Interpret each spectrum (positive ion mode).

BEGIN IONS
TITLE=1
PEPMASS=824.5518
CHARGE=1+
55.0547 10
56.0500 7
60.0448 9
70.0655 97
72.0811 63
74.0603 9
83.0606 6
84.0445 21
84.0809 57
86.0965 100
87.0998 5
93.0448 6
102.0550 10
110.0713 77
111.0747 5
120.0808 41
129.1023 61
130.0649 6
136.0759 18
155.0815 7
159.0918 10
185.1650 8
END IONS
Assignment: Low-mass fragments fit 159.0918 C10H11N2+, 155.0815 C7H11N2O2+, 136.0759 C8H10NO+, 130.0649 C9H8N+, 129.1023 C6H13N2O+, 120.0808 C8H10N+, 110.0713 C5H8N3+, 102.0550 C4H8NO2+, 93.0448 C5H5N2+, 86.0965 C5H12N+, 84.0809 C5H10N+, 84.0445 C4H6NO+, 83.0606 C4H7N2+, 74.0603 C3H8NO+, 72.0811 C4H10N+, 70.0655 C4H8N+, 60.0448 C2H6NO+, 56.0500 C3H6N+, 55.0547 C4H7+. Retention time: 4.4 min.

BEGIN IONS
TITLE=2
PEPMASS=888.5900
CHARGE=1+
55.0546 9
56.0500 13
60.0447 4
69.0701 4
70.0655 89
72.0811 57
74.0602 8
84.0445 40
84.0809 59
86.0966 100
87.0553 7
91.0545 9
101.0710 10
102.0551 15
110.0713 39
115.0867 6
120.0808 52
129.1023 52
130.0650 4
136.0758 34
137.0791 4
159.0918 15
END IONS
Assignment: Low-mass fragments fit 159.0918 C10H11N2+, 136.0758 C8H10NO+, 129.1023 C6H13N2O+, 120.0808 C8H10N+, 115.0867 C5H11N2O+, 110.0713 C5H8N3+, 102.0551 C4H8NO2+, 101.0710 C4H9N2O+, 91.0545 C7H7+, 87.0553 C3H7N2O+, 86.0966 C5H12N+, 84.0809 C5H10N+, 84.0445 C4H6NO+, 74.0602 C3H8NO+, 72.0811 C4H10N+, 70.0655 C4H8N+, 56.0500 C3H6N+, 55.0546 C4H7+. Retention time: 4.4 min.

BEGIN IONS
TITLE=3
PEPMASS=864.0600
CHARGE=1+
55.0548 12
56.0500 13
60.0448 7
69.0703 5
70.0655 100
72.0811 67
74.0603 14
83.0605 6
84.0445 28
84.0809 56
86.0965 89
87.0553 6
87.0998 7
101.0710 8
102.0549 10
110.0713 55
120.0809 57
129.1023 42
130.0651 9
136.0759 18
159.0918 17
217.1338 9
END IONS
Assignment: Low-mass fragments fit 159.0918 C10H11N2+, 136.0759 C8H10NO+, 130.0651 C9H8N+, 129.1023 C6H13N2O+, 120.0809 C8H10N+, 110.0713 C5H8N3+, 102.0549 C4H8NO2+, 101.0710 C4H9N2O+, 87.0553 C3H7N2O+, 86.0965 C5H12N+, 84.0809 C5H10N+, 84.0445 C4H6NO+, 83.0605 C4H7N2+, 74.0603 C3H8NO+, 72.0811 C4H10N+, 70.0655 C4H8N+, 60.0448 C2H6NO+, 56.0500 C3H6N+, 55.0548 C4H7+. Retention time: 4.6 min.

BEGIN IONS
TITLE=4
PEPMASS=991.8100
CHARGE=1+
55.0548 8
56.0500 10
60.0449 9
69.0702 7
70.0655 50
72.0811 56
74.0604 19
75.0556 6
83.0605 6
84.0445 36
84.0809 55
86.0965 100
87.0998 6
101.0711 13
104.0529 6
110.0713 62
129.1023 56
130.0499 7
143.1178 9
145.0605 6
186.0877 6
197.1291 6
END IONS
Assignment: Low-mass fragments fit 145.0605 C5H9N2O3+, 143.1178 C7H15N2O+, 130.0499 C5H8NO3+, 129.1023 C6H13N2O+, 110.0713 C5H8N3+, 101.0711 C4H9N2O+, 86.0965 C5H12N+, 84.0809 C5H10N+, 84.0445 C4H6NO+, 83.0605 C4H7N2+, 75.0556 C2H7N2O+, 74.0604 C3H8NO+, 72.0811 C4H10N+, 70.0655 C4H8N+, 69.0702 C5H9+, 60.0449 C2H6NO+, 56.0500 C3H6N+, 55.0548 C4H7+. Retention time: 3.6 min.

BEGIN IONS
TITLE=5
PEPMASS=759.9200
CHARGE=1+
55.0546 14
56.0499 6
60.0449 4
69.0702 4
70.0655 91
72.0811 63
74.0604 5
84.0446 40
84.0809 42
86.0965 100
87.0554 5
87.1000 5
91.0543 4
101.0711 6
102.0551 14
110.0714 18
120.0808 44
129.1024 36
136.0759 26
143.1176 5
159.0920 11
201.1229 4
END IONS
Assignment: Low-mass fragments fit 159.0920 C10H11N2+, 136.0759 C8H10NO+, 129.1024 C6H13N2O+, 120.0808 C8H10N+, 110.0714 C5H8N3+, 102.0551 C4H8NO2+, 101.0711 C4H9N2O+, 87.0554 C3H7N2O+, 86.0965 C5H12N+, 84.0809 C5H10N+, 84.0446 C4H6NO+, 72.0811 C4H10N+, 70.0655 C4H8N+, 56.0499 C3H6N+, 55.0546 C4H7+. Retention time: 5.0 min.

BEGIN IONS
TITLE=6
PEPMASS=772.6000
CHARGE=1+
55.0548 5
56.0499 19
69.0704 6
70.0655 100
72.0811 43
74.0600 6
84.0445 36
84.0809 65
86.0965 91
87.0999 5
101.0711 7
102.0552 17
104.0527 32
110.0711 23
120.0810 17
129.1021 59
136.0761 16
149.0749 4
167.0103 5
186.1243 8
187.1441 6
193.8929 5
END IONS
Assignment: Low-mass fragments fit 136.0761 C8H10NO+, 129.1021 C6H13N2O+, 120.0810 C8H10N+, 110.0711 C5H8N3+, 102.0552 C4H8NO2+, 101.0711 C4H9N2O+, 86.0965 C5H12N+, 84.0809 C5H10N+, 84.0445 C4H6NO+, 74.0600 C3H8NO+, 72.0811 C4H10N+, 70.0655 C4H8N+, 69.0704 C5H9+, 56.0499 C3H6N+, 55.0548 C4H7+. Retention time: 3.7 min.

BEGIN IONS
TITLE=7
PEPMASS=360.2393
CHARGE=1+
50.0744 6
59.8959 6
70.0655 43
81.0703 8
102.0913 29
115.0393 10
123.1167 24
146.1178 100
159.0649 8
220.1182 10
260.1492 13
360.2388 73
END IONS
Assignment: Tentative composition C18H34NO6+. A better scan would help confirm this. Retention time: 2.4 min.
Annotated peaks: 70.0655 C4H8N+; 81.0703 C6H9+; 102.0913 C5H12NO+; 115.0393 C5H7O3+; 123.1167 C9H15+; 146.1178 C7H16NO2+; 159.0649 C7H11O4+; 220.1182 C9H18NO5+; 260.1492 C12H22NO5+; 360.2388 C18H34NO6+ (precursor)

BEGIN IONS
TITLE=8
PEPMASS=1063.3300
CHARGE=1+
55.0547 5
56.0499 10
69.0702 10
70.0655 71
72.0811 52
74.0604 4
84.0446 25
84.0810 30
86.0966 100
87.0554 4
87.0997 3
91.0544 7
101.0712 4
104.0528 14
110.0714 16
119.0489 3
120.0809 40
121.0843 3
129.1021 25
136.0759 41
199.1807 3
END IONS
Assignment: Low-mass fragments fit 136.0759 C8H10NO+, 129.1021 C6H13N2O+, 120.0809 C8H10N+, 110.0714 C5H8N3+, 91.0544 C7H7+, 86.0966 C5H12N+, 84.0810 C5H10N+, 84.0446 C4H6NO+, 72.0811 C4H10N+, 70.0655 C4H8N+, 69.0702 C5H9+, 56.0499 C3H6N+. Retention time: 5.5 min.

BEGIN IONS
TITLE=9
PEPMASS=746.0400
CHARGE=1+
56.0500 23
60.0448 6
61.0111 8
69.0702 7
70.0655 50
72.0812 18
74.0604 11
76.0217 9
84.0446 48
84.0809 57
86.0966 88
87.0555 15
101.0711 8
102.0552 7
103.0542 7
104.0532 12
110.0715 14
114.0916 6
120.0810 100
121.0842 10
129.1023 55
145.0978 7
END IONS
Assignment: Low-mass fragments fit 145.0978 C6H13N2O2+, 129.1023 C6H13N2O+, 120.0810 C8H10N+, 114.0916 C6H12NO+, 110.0715 C5H8N3+, 103.0542 C8H7+, 102.0552 C4H8NO2+, 101.0711 C4H9N2O+, 87.0555 C3H7N2O+, 86.0966 C5H12N+, 84.0809 C5H10N+, 84.0446 C4H6NO+, 74.0604 C3H8NO+, 72.0812 C4H10N+, 70.0655 C4H8N+, 69.0702 C5H9+, 60.0448 C2H6NO+, 56.0500 C3H6N+. Retention time: 4.2 min.

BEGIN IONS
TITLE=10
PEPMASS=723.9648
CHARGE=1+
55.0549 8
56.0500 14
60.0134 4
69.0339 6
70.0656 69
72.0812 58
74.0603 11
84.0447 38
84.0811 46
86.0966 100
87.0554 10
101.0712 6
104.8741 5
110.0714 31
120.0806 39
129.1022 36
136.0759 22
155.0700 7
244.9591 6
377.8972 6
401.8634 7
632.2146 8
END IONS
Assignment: Low-mass fragments fit 155.0700 C8H11O3+, 136.0759 C8H10NO+, 129.1022 C6H13N2O+, 120.0806 C8H10N+, 110.0714 C5H8N3+, 101.0712 C4H9N2O+, 87.0554 C3H7N2O+, 86.0966 C5H12N+, 84.0811 C5H10N+, 84.0447 C4H6NO+, 74.0603 C3H8NO+, 72.0812 C4H10N+, 70.0656 C4H8N+, 69.0339 C4H5O+, 56.0500 C3H6N+, 55.0549 C4H7+. Retention time: 5.3 min.

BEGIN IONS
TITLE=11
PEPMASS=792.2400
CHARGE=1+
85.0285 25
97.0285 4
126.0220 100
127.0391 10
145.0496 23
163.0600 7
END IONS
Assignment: Low-mass fragments fit 145.0496 C6H9O4+, 127.0391 C6H7O3+, 85.0285 C4H5O2+. Retention time: 0.3 min.

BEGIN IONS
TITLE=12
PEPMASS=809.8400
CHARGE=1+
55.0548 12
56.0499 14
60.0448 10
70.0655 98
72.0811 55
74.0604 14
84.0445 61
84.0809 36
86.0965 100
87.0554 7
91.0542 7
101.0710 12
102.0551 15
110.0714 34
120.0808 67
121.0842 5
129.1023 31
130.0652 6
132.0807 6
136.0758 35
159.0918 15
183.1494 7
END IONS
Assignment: Low-mass fragments fit 159.0918 C10H11N2+, 136.0758 C8H10NO+, 132.0807 C9H10N+, 130.0652 C9H8N+, 129.1023 C6H13N2O+, 120.0808 C8H10N+, 110.0714 C5H8N3+, 102.0551 C4H8NO2+, 101.0710 C4H9N2O+, 91.0542 C7H7+, 87.0554 C3H7N2O+, 86.0965 C5H12N+, 84.0809 C5H10N+, 84.0445 C4H6NO+, 74.0604 C3H8NO+, 72.0811 C4H10N+, 70.0655 C4H8N+, 60.0448 C2H6NO+, 56.0499 C3H6N+, 55.0548 C4H7+. Retention time: 4.5 min.

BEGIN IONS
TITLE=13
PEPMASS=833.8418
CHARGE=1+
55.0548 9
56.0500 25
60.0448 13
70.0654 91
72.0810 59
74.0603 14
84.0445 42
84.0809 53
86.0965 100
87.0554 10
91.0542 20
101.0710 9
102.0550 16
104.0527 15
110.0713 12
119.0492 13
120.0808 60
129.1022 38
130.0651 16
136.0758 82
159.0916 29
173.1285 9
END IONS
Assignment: Low-mass fragments fit 173.1285 C8H17N2O2+, 159.0916 C10H11N2+, 136.0758 C8H10NO+, 130.0651 C9H8N+, 129.1022 C6H13N2O+, 120.0808 C8H10N+, 110.0713 C5H8N3+, 102.0550 C4H8NO2+, 101.0710 C4H9N2O+, 91.0542 C7H7+, 87.0554 C3H7N2O+, 86.0965 C5H12N+, 84.0809 C5H10N+, 84.0445 C4H6NO+, 74.0603 C3H8NO+, 72.0810 C4H10N+, 70.0654 C4H8N+, 60.0448 C2H6NO+, 56.0500 C3H6N+, 55.0548 C4H7+. Retention time: 4.7 min.

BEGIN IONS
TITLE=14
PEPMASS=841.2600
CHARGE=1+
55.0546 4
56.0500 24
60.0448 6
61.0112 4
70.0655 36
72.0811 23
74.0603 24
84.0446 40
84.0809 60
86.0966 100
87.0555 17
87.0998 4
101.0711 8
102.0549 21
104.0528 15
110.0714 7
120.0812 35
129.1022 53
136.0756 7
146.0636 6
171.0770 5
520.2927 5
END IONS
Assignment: Low-mass fragments fit 136.0756 C8H10NO+, 129.1022 C6H13N2O+, 120.0812 C8H10N+, 110.0714 C5H8N3+, 102.0549 C4H8NO2+, 101.0711 C4H9N2O+, 87.0555 C3H7N2O+, 86.0966 C5H12N+, 84.0809 C5H10N+, 84.0446 C4H6NO+, 74.0603 C3H8NO+, 72.0811 C4H10N+, 70.0655 C4H8N+, 60.0448 C2H6NO+, 56.0500 C3H6N+. Retention time: 6.2 min.

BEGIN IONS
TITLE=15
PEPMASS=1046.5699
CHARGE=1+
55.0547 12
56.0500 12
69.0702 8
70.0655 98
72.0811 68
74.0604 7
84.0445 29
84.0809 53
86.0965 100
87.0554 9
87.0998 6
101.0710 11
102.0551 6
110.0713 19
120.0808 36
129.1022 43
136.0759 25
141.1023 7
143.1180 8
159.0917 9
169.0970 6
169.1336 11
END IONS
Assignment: Low-mass fragments fit 169.1336 C9H17N2O+, 169.0970 C8H13N2O2+, 159.0917 C10H11N2+, 143.1180 C7H15N2O+, 141.1023 C7H13N2O+, 136.0759 C8H10NO+, 129.1022 C6H13N2O+, 120.0808 C8H10N+, 110.0713 C5H8N3+, 102.0551 C4H8NO2+, 101.0710 C4H9N2O+, 87.0554 C3H7N2O+, 86.0965 C5H12N+, 84.0809 C5H10N+, 84.0445 C4H6NO+, 74.0604 C3H8NO+, 72.0811 C4H10N+, 70.0655 C4H8N+, 69.0702 C5H9+, 56.0500 C3H6N+, 55.0547 C4H7+. Retention time: 4.6 min.

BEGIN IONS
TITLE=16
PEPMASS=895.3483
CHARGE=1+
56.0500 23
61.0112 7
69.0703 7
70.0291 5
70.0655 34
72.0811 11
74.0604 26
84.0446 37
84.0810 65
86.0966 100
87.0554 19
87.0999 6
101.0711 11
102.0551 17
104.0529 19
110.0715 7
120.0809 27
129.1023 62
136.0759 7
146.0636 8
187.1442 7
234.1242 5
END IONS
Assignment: Low-mass fragments fit 136.0759 C8H10NO+, 129.1023 C6H13N2O+, 120.0809 C8H10N+, 110.0715 C5H8N3+, 102.0551 C4H8NO2+, 101.0711 C4H9N2O+, 87.0554 C3H7N2O+, 86.0966 C5H12N+, 84.0810 C5H10N+, 84.0446 C4H6NO+, 74.0604 C3H8NO+, 72.0811 C4H10N+, 70.0655 C4H8N+, 70.0291 C3H4NO+, 69.0703 C5H9+, 56.0500 C3H6N+. Retention time: 4.1 min.

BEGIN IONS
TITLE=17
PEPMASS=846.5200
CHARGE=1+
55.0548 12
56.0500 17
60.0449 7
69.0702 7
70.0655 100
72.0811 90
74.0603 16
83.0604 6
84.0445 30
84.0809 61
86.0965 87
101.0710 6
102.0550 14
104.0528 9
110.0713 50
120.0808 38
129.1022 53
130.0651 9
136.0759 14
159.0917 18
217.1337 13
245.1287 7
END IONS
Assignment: Low-mass fragments fit 159.0917 C10H11N2+, 136.0759 C8H10NO+, 130.0651 C9H8N+, 129.1022 C6H13N2O+, 120.0808 C8H10N+, 110.0713 C5H8N3+, 102.0550 C4H8NO2+, 101.0710 C4H9N2O+, 86.0965 C5H12N+, 84.0809 C5H10N+, 84.0445 C4H6NO+, 83.0604 C4H7N2+, 74.0603 C3H8NO+, 72.0811 C4H10N+, 70.0655 C4H8N+, 69.0702 C5H9+, 60.0449 C2H6NO+, 56.0500 C3H6N+, 55.0548 C4H7+. Retention time: 4.4 min.

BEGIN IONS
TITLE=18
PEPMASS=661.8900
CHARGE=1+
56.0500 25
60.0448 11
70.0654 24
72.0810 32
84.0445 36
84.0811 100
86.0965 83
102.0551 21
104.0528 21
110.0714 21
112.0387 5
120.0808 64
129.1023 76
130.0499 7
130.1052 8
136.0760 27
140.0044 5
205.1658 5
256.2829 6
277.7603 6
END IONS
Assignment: Low-mass fragments fit 136.0760 C8H10NO+, 130.0499 C5H8NO3+, 129.1023 C6H13N2O+, 120.0808 C8H10N+, 110.0714 C5H8N3+, 102.0551 C4H8NO2+, 86.0965 C5H12N+, 84.0811 C5H10N+, 84.0445 C4H6NO+, 72.0810 C4H10N+, 70.0654 C4H8N+, 60.0448 C2H6NO+, 56.0500 C3H6N+. Retention time: 4.3 min.

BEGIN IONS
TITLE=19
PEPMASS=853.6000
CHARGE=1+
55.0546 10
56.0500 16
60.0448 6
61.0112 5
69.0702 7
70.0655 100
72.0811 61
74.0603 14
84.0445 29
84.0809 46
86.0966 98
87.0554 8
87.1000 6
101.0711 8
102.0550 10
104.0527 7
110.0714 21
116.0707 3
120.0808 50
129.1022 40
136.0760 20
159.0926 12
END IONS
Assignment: Low-mass fragments fit 136.0760 C8H10NO+, 129.1022 C6H13N2O+, 120.0808 C8H10N+, 110.0714 C5H8N3+, 102.0550 C4H8NO2+, 101.0711 C4H9N2O+, 87.0554 C3H7N2O+, 86.0966 C5H12N+, 84.0809 C5H10N+, 84.0445 C4H6NO+, 74.0603 C3H8NO+, 72.0811 C4H10N+, 70.0655 C4H8N+, 69.0702 C5H9+, 60.0448 C2H6NO+, 56.0500 C3H6N+, 55.0546 C4H7+. Retention time: 4.9 min.

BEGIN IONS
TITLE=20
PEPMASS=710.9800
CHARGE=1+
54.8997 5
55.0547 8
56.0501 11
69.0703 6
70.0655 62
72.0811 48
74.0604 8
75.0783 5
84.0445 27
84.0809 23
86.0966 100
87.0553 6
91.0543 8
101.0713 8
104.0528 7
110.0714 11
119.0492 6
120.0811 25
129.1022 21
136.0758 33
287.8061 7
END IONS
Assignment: Low-mass fragments fit 136.0758 C8H10NO+, 129.1022 C6H13N2O+, 120.0811 C8H10N+, 110.0714 C5H8N3+, 101.0713 C4H9N2O+, 91.0543 C7H7+, 87.0553 C3H7N2O+, 86.0966 C5H12N+, 84.0809 C5H10N+, 84.0445 C4H6NO+, 74.0604 C3H8NO+, 72.0811 C4H10N+, 70.0655 C4H8N+, 69.0703 C5H9+, 56.0501 C3H6N+, 55.0547 C4H7+. Retention time: 5.5 min.

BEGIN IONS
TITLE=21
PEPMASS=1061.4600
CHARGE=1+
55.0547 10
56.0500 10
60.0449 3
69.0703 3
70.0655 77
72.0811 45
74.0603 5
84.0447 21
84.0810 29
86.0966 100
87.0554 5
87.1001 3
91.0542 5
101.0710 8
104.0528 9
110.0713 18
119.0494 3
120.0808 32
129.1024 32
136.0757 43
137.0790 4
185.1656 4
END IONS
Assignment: Low-mass fragments fit 136.0757 C8H10NO+, 129.1024 C6H13N2O+, 120.0808 C8H10N+, 110.0713 C5H8N3+, 101.0710 C4H9N2O+, 87.0554 C3H7N2O+, 86.0966 C5H12N+, 84.0810 C5H10N+, 84.0447 C4H6NO+, 72.0811 C4H10N+, 70.0655 C4H8N+, 56.0500 C3H6N+, 55.0547 C4H7+. Retention time: 5.5 min.

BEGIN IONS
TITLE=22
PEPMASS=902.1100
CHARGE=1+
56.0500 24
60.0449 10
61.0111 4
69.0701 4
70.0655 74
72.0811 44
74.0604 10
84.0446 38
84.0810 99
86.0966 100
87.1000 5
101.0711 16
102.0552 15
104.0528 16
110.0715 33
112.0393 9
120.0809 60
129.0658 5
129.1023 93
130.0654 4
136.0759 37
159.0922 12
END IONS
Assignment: Low-mass fragments fit 159.0922 C10H11N2+, 136.0759 C8H10NO+, 129.1023 C6H13N2O+, 129.0658 C5H9N2O2+, 120.0809 C8H10N+, 112.0393 C5H6NO2+, 110.0715 C5H8N3+, 102.0552 C4H8NO2+, 101.0711 C4H9N2O+, 86.0966 C5H12N+, 84.0810 C5H10N+, 84.0446 C4H6NO+, 74.0604 C3H8NO+, 72.0811 C4H10N+, 70.0655 C4H8N+, 60.0449 C2H6NO+, 56.0500 C3H6N+. Retention time: 4.4 min.

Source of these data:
Organism or sample type: Mus musculus
Instrument: Q Exactive
Study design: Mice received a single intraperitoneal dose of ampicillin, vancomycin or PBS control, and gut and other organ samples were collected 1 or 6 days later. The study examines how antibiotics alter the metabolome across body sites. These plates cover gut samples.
Material: liver
Method: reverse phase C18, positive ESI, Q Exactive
Extract: methanol-water (1:1)
Study: ABX 3D Mouse Plates 1-16
